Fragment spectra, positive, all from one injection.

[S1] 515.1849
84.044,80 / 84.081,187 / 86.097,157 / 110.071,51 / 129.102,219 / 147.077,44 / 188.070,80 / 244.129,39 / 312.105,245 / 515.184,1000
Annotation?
Ion C20H32N2NaO12+, likely [M+Na]+ of C20H32N2O12; structure open. Another ion of the same compound would help confirm this. Retention time: 153 s.
Assigned peaks: m/z 515.184 C20H32N2NaO12+ (precursor) | m/z 312.105 C12H19NNaO7+ | m/z 188.070 C11H10NO2+ | m/z 147.077 C5H11N2O3+ | m/z 129.102 C6H13N2O+ | m/z 86.097 C5H12N+ | m/z 84.081 C5H10N+ | m/z 84.044 C4H6NO+

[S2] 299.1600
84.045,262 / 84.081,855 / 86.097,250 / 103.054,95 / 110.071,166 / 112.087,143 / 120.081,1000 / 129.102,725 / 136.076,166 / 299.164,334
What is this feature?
Ion formula probably C14H23N2O5+. Retention time: 155 s.
Assigned peaks: m/z 136.076 C8H10NO+ (loss of C6H13NO4) | m/z 129.102 C6H13N2O+ (loss of C8H10O4) | m/z 120.081 C8H10N+ (loss of C6H13NO5) | m/z 103.054 C8H7+ (loss of C6H16N2O5) | m/z 86.097 C5H12N+ | m/z 84.081 C5H10N+ | m/z 84.045 C4H6NO+

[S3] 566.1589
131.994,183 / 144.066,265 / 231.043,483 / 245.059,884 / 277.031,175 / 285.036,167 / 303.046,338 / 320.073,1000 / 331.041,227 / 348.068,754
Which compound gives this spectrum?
Tentative formulas, best first: C28H28N3O8S+, score 0.09. Low-mass fragments fit 144.066 C6H10NO3+. Retention time: 157 s.

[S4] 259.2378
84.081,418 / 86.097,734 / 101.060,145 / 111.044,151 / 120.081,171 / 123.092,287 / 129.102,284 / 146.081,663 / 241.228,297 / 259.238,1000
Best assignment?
Ion C14H31N2O2+, likely [M+H]+ of C14H30N2O2; structure open. A better scan would help confirm this. Retention time: 172 s.
Assigned peaks: m/z 259.238 C14H31N2O2+ (precursor) | m/z 241.228 C14H29N2O+ (loss of H2O) | m/z 129.102 C6H13N2O+ (loss of C8H18O) | m/z 123.092 C7H11N2+ (loss of C7H20O2) | m/z 120.081 C8H10N+ (loss of C6H21NO2) | m/z 111.044 C6H7O2+ (loss of C8H24N2) | m/z 101.060 C5H9O2+ (loss of C9H22N2) | m/z 86.097 C5H12N+ (loss of C9H19NO2) | m/z 84.081 C5H10N+ (loss of C9H21NO2)

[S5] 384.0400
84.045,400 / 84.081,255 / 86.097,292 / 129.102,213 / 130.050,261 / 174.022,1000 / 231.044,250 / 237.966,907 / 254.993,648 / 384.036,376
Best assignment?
Low-mass fragments fit 130.050 C5H8NO3+, 129.102 C6H13N2O+, 86.097 C5H12N+, 84.081 C5H10N+, 84.045 C4H6NO+. Possible markers: 86.097 (leucine or isoleucine immonium), 84.081 (lysine or pipecolate immonium), 84.045 (glutamate or glutamine fragment). Retention time: 174 s.

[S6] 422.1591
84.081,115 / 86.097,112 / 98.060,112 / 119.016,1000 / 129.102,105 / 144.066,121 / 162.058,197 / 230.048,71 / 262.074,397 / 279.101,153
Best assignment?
Ion formula probably C16H28N3O8S+. Retention time: 177 s.
Assigned peaks: m/z 279.101 C10H19N2O5S+ (loss of C6H9NO3) | m/z 262.074 C10H16NO5S+ (loss of C6H12N2O3) | m/z 230.048 C9H12NO4S+ (loss of C7H16N2O4) | m/z 162.058 C6H12NO2S+ | m/z 144.066 C6H10NO3+ | m/z 129.102 C6H13N2O+ | m/z 119.016 C4H7O2S+ | m/z 98.060 C5H8NO+ | m/z 86.097 C5H12N+ | m/z 84.081 C5H10N+

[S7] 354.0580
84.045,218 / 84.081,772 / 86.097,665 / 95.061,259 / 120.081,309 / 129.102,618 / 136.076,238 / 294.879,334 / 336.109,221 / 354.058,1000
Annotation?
Tentative formulas, best first: C14H16N3O4S2+, score 0.26. Low-mass fragments fit 136.076 C8H10NO+, 129.102 C6H13N2O+, 120.081 C8H10N+, 95.061 C5H7N2+, 86.097 C5H12N+, 84.081 C5H10N+, 84.045 C4H6NO+. Possible markers: 136.076 (tyrosine immonium), 120.081 (phenylalanine immonium), 86.097 (leucine or isoleucine immonium). Retention time: 177 s.

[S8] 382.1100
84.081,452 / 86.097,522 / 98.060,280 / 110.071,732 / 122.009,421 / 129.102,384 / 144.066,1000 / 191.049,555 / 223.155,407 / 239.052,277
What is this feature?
Ion formula probably C13H24N3O6S2+. Retention time: 178 s.
Assigned peaks: m/z 239.052 C7H15N2O3S2+ (loss of C6H9NO3) | m/z 191.049 C6H11N2O3S+ (loss of C7H13NO3S) | m/z 144.066 C6H10NO3+ | m/z 129.102 C6H13N2O+ | m/z 110.071 C5H8N3+ | m/z 98.060 C5H8NO+ | m/z 86.097 C5H12N+ | m/z 84.081 C5H10N+

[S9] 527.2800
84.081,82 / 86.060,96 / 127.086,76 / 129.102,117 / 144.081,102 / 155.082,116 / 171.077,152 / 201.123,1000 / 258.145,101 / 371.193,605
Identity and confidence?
Low-mass fragments fit 171.077 C7H11N2O3+, 155.082 C7H11N2O2+, 144.081 C10H10N+, 129.102 C6H13N2O+, 127.086 C6H11N2O+, 86.060 C4H8NO+, 84.081 C5H10N+. Retention time: 180 s.

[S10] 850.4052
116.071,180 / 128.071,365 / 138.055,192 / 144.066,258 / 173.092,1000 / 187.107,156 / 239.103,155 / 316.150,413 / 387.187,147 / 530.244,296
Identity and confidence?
Ion C35H60N7O17+, likely [M+H]+ of C35H59N7O17; structure open. Likely class: Carboxylic acids and derivatives. Retention time: 183 s.
Assigned peaks: m/z 316.150 C13H22N3O6+ | m/z 239.103 C11H15N2O4+ | m/z 187.107 C8H15N2O3+ | m/z 173.092 C7H13N2O3+ | m/z 144.066 C6H10NO3+ | m/z 138.055 C7H8NO2+ | m/z 128.071 C6H10NO2+ | m/z 116.071 C5H10NO2+

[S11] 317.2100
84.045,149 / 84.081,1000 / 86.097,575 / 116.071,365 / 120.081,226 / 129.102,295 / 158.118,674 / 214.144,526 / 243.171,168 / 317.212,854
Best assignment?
Low-mass fragments fit 129.102 C6H13N2O+, 116.071 C5H10NO2+, 86.097 C5H12N+, 84.081 C5H10N+, 84.045 C4H6NO+. Possible markers: 86.097 (leucine or isoleucine immonium), 84.081 (lysine or pipecolate immonium). Retention time: 192 s.

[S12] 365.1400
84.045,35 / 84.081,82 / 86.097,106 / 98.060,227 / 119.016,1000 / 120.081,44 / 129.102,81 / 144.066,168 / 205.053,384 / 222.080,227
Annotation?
Low-mass fragments fit 144.066 C6H10NO3+, 129.102 C6H13N2O+, 98.060 C5H8NO+, 86.097 C5H12N+, 84.081 C5H10N+. Retention time: 195 s.

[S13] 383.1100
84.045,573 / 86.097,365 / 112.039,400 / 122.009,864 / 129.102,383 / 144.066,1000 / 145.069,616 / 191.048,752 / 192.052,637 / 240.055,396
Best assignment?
Tentative formulas, best first: C17H15N6O5+, score 0.24. Low-mass fragments fit 144.066 C6H10NO3+, 129.102 C6H13N2O+, 112.039 C5H6NO2+, 86.097 C5H12N+, 84.045 C4H6NO+. Possible markers: 86.097 (leucine or isoleucine immonium), 84.045 (glutamate or glutamine fragment). Retention time: 199 s.

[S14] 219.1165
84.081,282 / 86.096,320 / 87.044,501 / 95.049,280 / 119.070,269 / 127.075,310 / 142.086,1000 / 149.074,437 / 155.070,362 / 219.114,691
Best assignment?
Tentative formulas, best first: C9H19N2O2S+, score 0.74. Top candidate: [M+H]+ of C9H18N2O2S. Assuming C9H19N2O2S+: main product ions: 149.074 C5H13N2OS+, 142.086 C7H12NO2+, 127.075 C7H11O2+, 95.049 C6H7O+, 87.044 C4H7O2+, 86.096 C5H12N+, 84.081 C5H10N+. Retention time: 210 s.

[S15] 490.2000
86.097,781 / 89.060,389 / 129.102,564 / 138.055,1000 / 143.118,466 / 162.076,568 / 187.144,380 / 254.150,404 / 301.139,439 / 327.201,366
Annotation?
Tentative formulas, best first: C24H32N3O6S+, score 0.28. Low-mass fragments fit 162.076 C6H12NO4+, 143.118 C7H15N2O+, 138.055 C7H8NO2+, 129.102 C6H13N2O+, 89.060 C4H9O2+, 86.097 C5H12N+. Possible markers: 89.060 (polyethylene glycol unit), 86.097 (leucine or isoleucine immonium). Retention time: 214 s.

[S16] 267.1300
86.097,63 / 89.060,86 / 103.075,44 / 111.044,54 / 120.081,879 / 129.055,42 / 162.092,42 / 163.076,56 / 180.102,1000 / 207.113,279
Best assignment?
Low-mass fragments fit 111.044 C6H7O2+, 89.060 C4H9O2+, 86.097 C5H12N+. Retention time: 219 s.

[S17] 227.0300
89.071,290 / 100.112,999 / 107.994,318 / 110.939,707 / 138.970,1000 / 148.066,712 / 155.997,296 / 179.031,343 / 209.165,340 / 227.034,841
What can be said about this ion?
No confident match or formula. Retention time: 224 s.

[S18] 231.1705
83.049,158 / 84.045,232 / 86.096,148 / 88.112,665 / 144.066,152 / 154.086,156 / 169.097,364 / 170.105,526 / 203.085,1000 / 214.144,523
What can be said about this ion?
Ion C11H23N2O3+, likely [M+H]+ of C11H22N2O3; structure open. Likely class: Carboxylic acids and derivatives. Retention time: 226 s.
Assigned peaks: m/z 214.144 C11H20NO3+ (loss of NH3) | m/z 169.097 C8H13N2O2+ (loss of C3H10O) | m/z 154.086 C8H12NO2+ (loss of C3H11NO) | m/z 144.066 C6H10NO3+ (loss of C5H13N) | m/z 88.112 C5H14N+ (loss of C6H9NO3) | m/z 86.096 C5H12N+ (loss of C6H11NO3) | m/z 84.045 C4H6NO+ (loss of C7H17NO2) | m/z 83.049 C5H7O+ (loss of C6H16N2O2)

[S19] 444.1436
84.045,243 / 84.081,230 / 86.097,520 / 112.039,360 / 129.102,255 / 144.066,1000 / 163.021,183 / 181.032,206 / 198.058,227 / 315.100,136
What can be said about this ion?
Tentative formulas, best first: C18H26N3O8S+, score 0.69. Top candidate: [M+H]+ of C18H25N3O8S. Assuming C18H26N3O8S+: peaks explained: 315.100 C13H19N2O5S+, 198.058 C9H12NO2S+, 181.032 C9H9O2S+, 163.021 C9H7OS+, 144.066 C6H10NO3+, 129.102 C6H13N2O+, 112.039 C5H6NO2+, 86.097 C5H12N+, 84.081 C5H10N+, 84.045 C4H6NO+. Neutral losses: C5H7NO3 to 315.100. Retention time: 233 s.

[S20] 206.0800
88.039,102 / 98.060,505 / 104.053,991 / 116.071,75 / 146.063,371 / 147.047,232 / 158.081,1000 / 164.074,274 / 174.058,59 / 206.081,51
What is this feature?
Low-mass fragments fit 158.081 C7H12NO3+, 116.071 C5H10NO2+, 98.060 C5H8NO+, 88.039 C3H6NO2+. Retention time: 234 s.

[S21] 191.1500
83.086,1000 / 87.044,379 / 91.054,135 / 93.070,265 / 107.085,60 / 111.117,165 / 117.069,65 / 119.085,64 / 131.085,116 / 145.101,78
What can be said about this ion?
Tentative formulas, best first: C7H19N4O2+, score 0.27. Retention time: 236 s.

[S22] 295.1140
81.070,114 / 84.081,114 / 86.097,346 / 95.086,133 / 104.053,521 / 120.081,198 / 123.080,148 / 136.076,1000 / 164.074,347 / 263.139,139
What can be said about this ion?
Tentative formulas, best first: C11H23N2O3S2+, score 0.08. Low-mass fragments fit 123.080 C8H11O+, 95.086 C7H11+, 86.097 C5H12N+, 84.081 C5H10N+, 81.070 C6H9+. Possible markers: 86.097 (leucine or isoleucine immonium). Retention time: 236 s.

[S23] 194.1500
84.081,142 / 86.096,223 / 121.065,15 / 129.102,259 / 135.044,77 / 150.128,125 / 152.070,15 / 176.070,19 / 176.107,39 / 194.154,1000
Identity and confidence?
Tentative formulas, best first: C7H20N3O3+, score 0.21. Low-mass fragments fit 86.096 C5H12N+, 84.081 C5H10N+. Possible markers: 86.096 (leucine or isoleucine immonium), 84.081 (lysine or pipecolate immonium). Retention time: 237 s.

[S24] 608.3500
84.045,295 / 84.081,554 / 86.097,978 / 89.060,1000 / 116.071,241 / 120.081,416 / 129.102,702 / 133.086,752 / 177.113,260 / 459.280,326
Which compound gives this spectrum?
Ion formula probably C25H54NO15+. A better scan would help confirm this. Retention time: 238 s.
Assigned peaks: m/z 459.280 C20H43O11+ (loss of C5H11NO4) | m/z 177.113 C8H17O4+ | m/z 133.086 C6H13O3+ | m/z 89.060 C4H9O2+

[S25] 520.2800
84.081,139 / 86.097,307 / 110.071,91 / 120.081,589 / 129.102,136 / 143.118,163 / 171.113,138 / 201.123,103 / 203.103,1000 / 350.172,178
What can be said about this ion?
Tentative formulas, best first: C30H38N3O5+, score 0.32. Low-mass fragments fit 171.113 C8H15N2O2+, 143.118 C7H15N2O+, 129.102 C6H13N2O+, 120.081 C8H10N+, 110.071 C5H8N3+, 86.097 C5H12N+, 84.081 C5H10N+. Possible markers: 120.081 (phenylalanine immonium), 86.097 (leucine or isoleucine immonium). Retention time: 240 s.

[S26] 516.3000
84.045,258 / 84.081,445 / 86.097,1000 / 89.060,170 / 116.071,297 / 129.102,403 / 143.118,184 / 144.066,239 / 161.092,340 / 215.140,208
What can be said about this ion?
Ion formula C22H46NO12+; adduct and structure open. A better scan would help confirm this. Retention time: 241 s.
Assigned peaks: m/z 89.060 C4H9O2+

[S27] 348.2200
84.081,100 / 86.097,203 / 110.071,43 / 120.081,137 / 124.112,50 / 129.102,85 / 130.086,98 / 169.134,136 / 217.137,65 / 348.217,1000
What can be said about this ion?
Low-mass fragments fit 130.086 C6H12NO2+, 129.102 C6H13N2O+, 124.112 C8H14N+, 120.081 C8H10N+, 110.071 C5H8N3+, 86.097 C5H12N+, 84.081 C5H10N+. Possible markers: 120.081 (phenylalanine immonium), 110.071 (histidine immonium), 86.097 (leucine or isoleucine immonium). Retention time: 241 s.

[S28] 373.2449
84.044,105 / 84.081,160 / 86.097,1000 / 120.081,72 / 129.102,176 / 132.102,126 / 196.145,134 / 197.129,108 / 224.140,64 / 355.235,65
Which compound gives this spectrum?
Ion C17H33N4O5+, likely [M+H]+ of C17H32N4O5; structure open. Retention time: 247 s.
Assigned peaks: m/z 355.235 C17H31N4O4+ (loss of H2O) | m/z 224.140 C11H18N3O2+ (loss of C6H15NO3) | m/z 197.129 C10H17N2O2+ (loss of C7H16N2O3) | m/z 196.145 C10H18N3O+ (loss of C7H15NO4) | m/z 132.102 C6H14NO2+ | m/z 129.102 C6H13N2O+ | m/z 120.081 C8H10N+ | m/z 86.097 C5H12N+ | m/z 84.081 C5H10N+ | m/z 84.044 C4H6NO+

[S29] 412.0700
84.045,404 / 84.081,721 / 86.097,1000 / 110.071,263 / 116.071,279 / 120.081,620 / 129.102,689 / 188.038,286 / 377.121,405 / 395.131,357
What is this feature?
Low-mass fragments fit 129.102 C6H13N2O+, 120.081 C8H10N+, 116.071 C5H10NO2+, 110.071 C5H8N3+, 86.097 C5H12N+, 84.081 C5H10N+, 84.045 C4H6NO+. Possible markers: 120.081 (phenylalanine immonium), 110.071 (histidine immonium), 86.097 (leucine or isoleucine immonium). Retention time: 248 s.

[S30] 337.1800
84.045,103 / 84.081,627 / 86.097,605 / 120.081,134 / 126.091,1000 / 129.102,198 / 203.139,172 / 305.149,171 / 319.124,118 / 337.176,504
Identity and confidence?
Tentative formulas, best first: C14H29N2O5S+, score 0.33. Low-mass fragments fit 129.102 C6H13N2O+, 126.091 C7H12NO+, 120.081 C8H10N+, 86.097 C5H12N+, 84.081 C5H10N+, 84.045 C4H6NO+. Possible markers: 86.097 (leucine or isoleucine immonium), 84.081 (lysine or pipecolate immonium). Retention time: 252 s.

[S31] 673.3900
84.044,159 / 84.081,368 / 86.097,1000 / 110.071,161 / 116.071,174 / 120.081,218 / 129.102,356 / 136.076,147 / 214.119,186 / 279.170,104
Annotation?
Low-mass fragments fit 136.076 C8H10NO+, 129.102 C6H13N2O+, 120.081 C8H10N+, 116.071 C5H10NO2+, 110.071 C5H8N3+, 86.097 C5H12N+, 84.081 C5H10N+, 84.044 C4H6NO+. Possible markers: 120.081 (phenylalanine immonium), 110.071 (histidine immonium), 86.097 (leucine or isoleucine immonium). Retention time: 254 s.

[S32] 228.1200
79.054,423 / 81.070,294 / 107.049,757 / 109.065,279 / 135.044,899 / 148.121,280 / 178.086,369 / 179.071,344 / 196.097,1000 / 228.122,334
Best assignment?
Unknown. Retention time: 254 s.

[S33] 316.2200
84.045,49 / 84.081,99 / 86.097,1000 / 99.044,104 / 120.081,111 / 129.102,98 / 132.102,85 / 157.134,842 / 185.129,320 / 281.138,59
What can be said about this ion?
Low-mass fragments fit 132.102 C6H14NO2+, 99.044 C5H7O2+, 86.097 C5H12N+, 84.081 C5H10N+. Possible markers: 86.097 (leucine or isoleucine immonium). Retention time: 257 s.

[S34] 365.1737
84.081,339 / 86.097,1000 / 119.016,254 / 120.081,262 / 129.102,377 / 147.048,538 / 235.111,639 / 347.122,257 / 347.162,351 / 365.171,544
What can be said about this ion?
Tentative formulas, best first: C15H29N2O6S+, score 0.53. Top candidate: [M+H]+ of C15H28N2O6S. Assuming C15H29N2O6S+: assigned ions: 235.111 C9H19N2O3S+, 147.048 C6H11O2S+, 129.102 C6H13N2O+, 120.081 C8H10N+, 119.016 C4H7O2S+, 86.097 C5H12N+, 84.081 C5H10N+. Retention time: 257 s.

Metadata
Source given for the study: environmental samples
Acquired on: Q Exactive
Study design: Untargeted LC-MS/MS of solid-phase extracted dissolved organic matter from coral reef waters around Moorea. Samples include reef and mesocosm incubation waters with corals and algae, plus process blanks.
Extract: solid-phase extraction (PPL)
Setting: coral reef, Moorea
Material: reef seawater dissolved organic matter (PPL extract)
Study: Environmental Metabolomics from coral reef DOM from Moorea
